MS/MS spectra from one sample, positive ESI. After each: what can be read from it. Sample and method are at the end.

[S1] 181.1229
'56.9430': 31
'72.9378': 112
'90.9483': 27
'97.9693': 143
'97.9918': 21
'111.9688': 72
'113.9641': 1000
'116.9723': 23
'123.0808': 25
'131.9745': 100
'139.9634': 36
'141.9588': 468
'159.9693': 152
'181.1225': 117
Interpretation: Reads as inorganic or metal-containing ion. It comes off at 430 s.

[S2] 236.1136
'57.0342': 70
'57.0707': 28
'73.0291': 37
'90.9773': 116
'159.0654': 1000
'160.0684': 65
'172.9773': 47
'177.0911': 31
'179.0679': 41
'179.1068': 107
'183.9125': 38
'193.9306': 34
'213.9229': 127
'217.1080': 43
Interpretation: Tentatively triacetin, CC(=O)OCC(COC(C)=O)OC(C)=O or a related isomer (C9H14O6, [M+NH4]+). It comes off at 430 s.
Chance of each structure for C9H14O6 [M+NH4]+: 0.45 triacetin, CC(=O)OCC(COC(C)=O)OC(C)=O; 0.55 none of these
Peak assignments: 159.0654: C7H11O4+ loss of C2H7NO2; 57.0342: C3H5O+

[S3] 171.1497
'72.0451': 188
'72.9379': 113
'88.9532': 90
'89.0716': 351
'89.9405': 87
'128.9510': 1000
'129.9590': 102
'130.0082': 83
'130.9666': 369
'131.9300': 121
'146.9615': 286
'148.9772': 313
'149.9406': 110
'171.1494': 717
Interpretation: Tentative composition C9H19N2O+. This spectrum alone may not be enough to confirm it. Some main peaks are unassigned, so the spectrum may be mixed. It comes off at 431 s.

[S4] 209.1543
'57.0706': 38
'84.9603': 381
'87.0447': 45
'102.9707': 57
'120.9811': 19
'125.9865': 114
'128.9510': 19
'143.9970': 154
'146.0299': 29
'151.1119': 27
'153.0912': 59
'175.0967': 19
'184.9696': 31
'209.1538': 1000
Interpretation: Ion C13H21O2+, likely [M+H]+ of C13H20O2; structure open. It comes off at 431 s.

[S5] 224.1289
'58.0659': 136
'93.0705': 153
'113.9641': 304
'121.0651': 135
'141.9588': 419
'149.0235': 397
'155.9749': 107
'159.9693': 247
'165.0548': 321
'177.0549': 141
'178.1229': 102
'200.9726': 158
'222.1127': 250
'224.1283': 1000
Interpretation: Composition C12H18NO3+; not identified further. This scan alone may not settle the call. It comes off at 431 s.

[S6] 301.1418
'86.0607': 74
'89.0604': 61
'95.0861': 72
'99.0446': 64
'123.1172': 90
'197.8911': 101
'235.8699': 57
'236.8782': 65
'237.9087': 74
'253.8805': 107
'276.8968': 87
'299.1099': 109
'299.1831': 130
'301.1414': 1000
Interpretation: Tentative composition C16H22NaO4+. This spectrum alone may not be enough to confirm it. It comes off at 432 s.

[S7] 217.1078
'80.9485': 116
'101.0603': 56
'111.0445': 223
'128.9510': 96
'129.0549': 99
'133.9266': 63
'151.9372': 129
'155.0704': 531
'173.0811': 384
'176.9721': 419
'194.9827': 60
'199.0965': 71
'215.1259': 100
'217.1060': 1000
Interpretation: Neutral losses: H2O to 199.0965. Fragments with one fitting formula: 129.0549 C6H9O3+, 111.0445 C6H7O2+, 101.0603 C5H9O2+. Formula: undetermined. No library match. It comes off at 432 s.

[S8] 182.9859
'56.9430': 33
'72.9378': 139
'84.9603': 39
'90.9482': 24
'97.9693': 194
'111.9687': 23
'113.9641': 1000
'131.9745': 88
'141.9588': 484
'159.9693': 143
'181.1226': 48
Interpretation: Reads as inorganic or metal-containing ion. It comes off at 432 s.

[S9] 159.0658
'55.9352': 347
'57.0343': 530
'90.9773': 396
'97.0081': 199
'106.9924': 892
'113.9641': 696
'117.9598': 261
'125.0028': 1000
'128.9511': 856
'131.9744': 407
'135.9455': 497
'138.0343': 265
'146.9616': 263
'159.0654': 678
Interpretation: Composition C7H11O4+; not identified further. Possibly formed in the source. Some main peaks are unassigned, so the spectrum may be mixed. It comes off at 433 s.

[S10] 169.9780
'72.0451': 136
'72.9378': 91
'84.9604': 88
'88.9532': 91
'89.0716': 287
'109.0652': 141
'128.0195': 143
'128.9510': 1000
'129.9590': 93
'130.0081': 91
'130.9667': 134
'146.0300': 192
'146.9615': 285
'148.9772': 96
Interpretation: Likely iron adduct ion: FeC4H6N2O2+. It comes off at 433 s.

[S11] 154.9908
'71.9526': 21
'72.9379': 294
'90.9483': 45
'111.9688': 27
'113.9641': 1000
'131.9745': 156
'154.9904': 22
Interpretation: Reads as inorganic or metal-containing ion. It comes off at 433 s.

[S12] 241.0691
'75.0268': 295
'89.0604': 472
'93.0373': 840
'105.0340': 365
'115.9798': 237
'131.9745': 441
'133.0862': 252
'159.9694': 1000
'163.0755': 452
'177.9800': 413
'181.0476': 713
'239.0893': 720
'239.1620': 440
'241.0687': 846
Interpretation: Composition C9H14NaO6+; not identified further. It comes off at 433 s.

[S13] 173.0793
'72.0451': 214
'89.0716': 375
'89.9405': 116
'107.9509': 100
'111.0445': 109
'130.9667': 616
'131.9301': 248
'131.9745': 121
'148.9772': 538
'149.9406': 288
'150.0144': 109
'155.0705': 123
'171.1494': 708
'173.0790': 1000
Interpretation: Tentative composition C6H14NaO4+. This spectrum alone may not be enough to confirm it. Some main peaks are unassigned, so the spectrum may be mixed. It comes off at 434 s.

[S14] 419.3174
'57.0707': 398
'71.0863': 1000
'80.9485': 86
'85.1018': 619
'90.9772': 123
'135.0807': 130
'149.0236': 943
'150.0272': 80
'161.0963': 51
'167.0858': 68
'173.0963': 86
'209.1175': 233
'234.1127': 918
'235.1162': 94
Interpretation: Ion C26H43O4+, likely [M+H]+ of C26H42O4; structure open. Likely class: Benzene and substituted derivatives. It comes off at 435 s.
Chance of each structure for C26H42O4 [M+H]+: 0.30 Diisononyl phthalate, CC(C)CCCCCCOC(=O)c1ccccc1C(=O)OCCCCCCC(C)C; 0.05 Bis(3,5,5-trimethylhexyl) phthalate, CC(CCOC(=O)c1ccccc1C(=O)OCCC(C)CC(C)(C)C)CC(C)(C)C; 0.03 bis(2,4-dimethylheptyl) benzene-1,2-dicarboxylate, CCCC(C)CC(C)COC(=O)c1ccccc1C(=O)OCC(C)CC(C)CCC; 0.62 none of these
Peak assignments: 209.1175: C12H17O3+; 173.0963: C12H13O+; 167.0858: C13H11+; 161.0963: C11H13O+; 149.0236: C8H5O3+; 135.0807: C9H11O+; 85.1018: C6H13+; 71.0863: C5H11+; 57.0707: C4H9+

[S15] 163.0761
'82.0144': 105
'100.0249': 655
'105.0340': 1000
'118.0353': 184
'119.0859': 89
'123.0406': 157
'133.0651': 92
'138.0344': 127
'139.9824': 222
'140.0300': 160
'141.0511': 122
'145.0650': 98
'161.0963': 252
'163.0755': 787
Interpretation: Ion C10H11O2+, likely [M+H]+ of C10H10O2; structure open. It comes off at 435 s.

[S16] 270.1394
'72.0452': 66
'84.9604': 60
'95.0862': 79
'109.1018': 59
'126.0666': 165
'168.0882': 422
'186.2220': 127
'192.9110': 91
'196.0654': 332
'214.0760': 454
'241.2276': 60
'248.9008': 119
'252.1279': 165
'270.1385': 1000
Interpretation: Ion C11H20N5OS+, likely [M+H]+ of C11H19N5OS; structure open. It comes off at 436 s.
Chance of each structure for C11H19N5OS [M+H]+: 0.42 CS(=O)c1nc(NC2CC2)nc(NC(C)(C)C)n1; 0.07 CSc1nc(NCCC=O)nc(NC(C)(C)C)n1; 0.51 none of these
Peak assignments: 270.1385: C11H20N5OS+ precursor; 252.1279: C11H18N5S+ loss of H2O; 214.0760: C7H12N5OS+ loss of C4H8; 196.0654: C7H10N5S+ loss of C4H10O; 168.0882: C6H10N5O+; 126.0666: C5H8N3O+; 109.1018: C8H13+; 95.0862: C7H11+; 72.0452: C3H6NO+

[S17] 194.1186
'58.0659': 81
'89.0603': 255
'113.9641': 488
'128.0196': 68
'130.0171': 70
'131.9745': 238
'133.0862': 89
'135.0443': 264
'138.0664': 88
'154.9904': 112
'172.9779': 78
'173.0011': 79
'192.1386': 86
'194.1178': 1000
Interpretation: Tentative composition C11H16NO2+. It comes off at 436 s.

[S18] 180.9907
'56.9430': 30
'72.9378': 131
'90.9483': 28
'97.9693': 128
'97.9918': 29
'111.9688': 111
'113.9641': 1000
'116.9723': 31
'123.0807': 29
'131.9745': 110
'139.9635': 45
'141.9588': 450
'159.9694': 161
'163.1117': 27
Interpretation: Reads as inorganic or metal-containing ion. It comes off at 436 s.

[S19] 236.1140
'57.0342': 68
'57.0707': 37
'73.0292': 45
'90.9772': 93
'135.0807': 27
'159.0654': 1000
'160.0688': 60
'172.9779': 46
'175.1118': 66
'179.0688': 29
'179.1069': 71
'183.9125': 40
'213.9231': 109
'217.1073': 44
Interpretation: Tentatively triacetin, CC(=O)OCC(COC(C)=O)OC(C)=O or a related isomer (C9H14O6, [M+NH4]+). It comes off at 436 s.
Chance of each structure for C9H14O6 [M+NH4]+: 0.45 triacetin, CC(=O)OCC(COC(C)=O)OC(C)=O; 0.55 none of these
Peak assignments: 159.0654: C7H11O4+ loss of C2H7NO2; 73.0292: C3H5O2+; 57.0342: C3H5O+

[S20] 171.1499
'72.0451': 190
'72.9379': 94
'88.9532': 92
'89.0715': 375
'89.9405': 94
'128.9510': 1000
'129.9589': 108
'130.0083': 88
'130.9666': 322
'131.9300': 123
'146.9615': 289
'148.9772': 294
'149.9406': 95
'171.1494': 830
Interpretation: Tentative composition C9H19N2O+. This spectrum alone may not be enough to confirm it. Some main peaks are unassigned, so the spectrum may be mixed. It comes off at 437 s.

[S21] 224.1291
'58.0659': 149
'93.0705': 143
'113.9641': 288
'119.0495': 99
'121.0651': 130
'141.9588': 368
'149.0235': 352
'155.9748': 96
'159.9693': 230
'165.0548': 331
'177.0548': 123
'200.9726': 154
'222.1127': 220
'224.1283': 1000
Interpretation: Composition C12H18NO3+; not identified further. This scan alone may not settle the call. It comes off at 437 s.

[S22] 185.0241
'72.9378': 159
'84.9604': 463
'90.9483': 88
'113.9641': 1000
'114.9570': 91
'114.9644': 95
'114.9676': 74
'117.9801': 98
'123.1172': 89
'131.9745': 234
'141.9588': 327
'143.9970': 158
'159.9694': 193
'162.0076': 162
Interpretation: Reads as inorganic or metal-containing ion. It comes off at 438 s.

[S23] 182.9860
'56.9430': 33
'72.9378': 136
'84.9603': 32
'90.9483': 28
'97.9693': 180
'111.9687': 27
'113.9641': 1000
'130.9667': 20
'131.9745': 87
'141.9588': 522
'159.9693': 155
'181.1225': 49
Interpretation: Reads as inorganic or metal-containing ion. It comes off at 438 s.

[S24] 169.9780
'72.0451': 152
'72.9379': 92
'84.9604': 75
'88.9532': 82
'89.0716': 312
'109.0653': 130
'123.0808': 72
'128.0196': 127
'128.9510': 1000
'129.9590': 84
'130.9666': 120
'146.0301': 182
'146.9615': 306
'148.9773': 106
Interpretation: Likely iron adduct ion: FeC4H6N2O2+. It comes off at 439 s.

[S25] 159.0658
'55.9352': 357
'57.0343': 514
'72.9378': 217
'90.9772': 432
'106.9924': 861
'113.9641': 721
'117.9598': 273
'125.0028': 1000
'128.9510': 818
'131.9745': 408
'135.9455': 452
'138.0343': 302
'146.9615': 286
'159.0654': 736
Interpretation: Composition C7H11O4+; not identified further. Possibly formed in the source. Some main peaks are unassigned, so the spectrum may be mixed. It comes off at 439 s.

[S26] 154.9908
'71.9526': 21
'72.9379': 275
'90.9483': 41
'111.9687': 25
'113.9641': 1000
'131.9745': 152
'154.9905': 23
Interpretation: Reads as inorganic or metal-containing ion. It comes off at 439 s.

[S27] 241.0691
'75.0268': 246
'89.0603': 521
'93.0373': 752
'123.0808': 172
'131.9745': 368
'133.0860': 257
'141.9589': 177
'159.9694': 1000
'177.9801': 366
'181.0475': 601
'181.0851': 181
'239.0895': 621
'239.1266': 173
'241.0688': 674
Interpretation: Composition C9H14NaO6+; not identified further. It comes off at 439 s.

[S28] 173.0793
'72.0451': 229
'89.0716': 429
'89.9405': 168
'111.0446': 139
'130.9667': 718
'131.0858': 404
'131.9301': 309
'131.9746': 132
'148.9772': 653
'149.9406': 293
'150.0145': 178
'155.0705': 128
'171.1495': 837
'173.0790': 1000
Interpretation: Tentative composition C6H14NaO4+. This spectrum alone may not be enough to confirm it. Some main peaks are unassigned, so the spectrum may be mixed. It comes off at 440 s.

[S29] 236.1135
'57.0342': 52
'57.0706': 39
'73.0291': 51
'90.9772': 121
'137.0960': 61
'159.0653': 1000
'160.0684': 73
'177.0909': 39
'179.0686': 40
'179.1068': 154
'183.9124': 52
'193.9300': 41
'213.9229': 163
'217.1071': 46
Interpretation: Tentatively triacetin, CC(=O)OCC(COC(C)=O)OC(C)=O or a related isomer (C9H14O6, [M+NH4]+). It comes off at 442 s.
Chance of each structure for C9H14O6 [M+NH4]+: 0.45 triacetin, CC(=O)OCC(COC(C)=O)OC(C)=O; 0.55 none of these
Peak assignments: 159.0653: C7H11O4+ loss of C2H7NO2; 73.0291: C3H5O2+; 57.0342: C3H5O+

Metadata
Acquired on: Q Exactive HF-X
Run type: blank
Method: positive mode, MS2, Q Exactive HF-X
Dataset: DOM Interlab-LCMS 2021 - lab 18
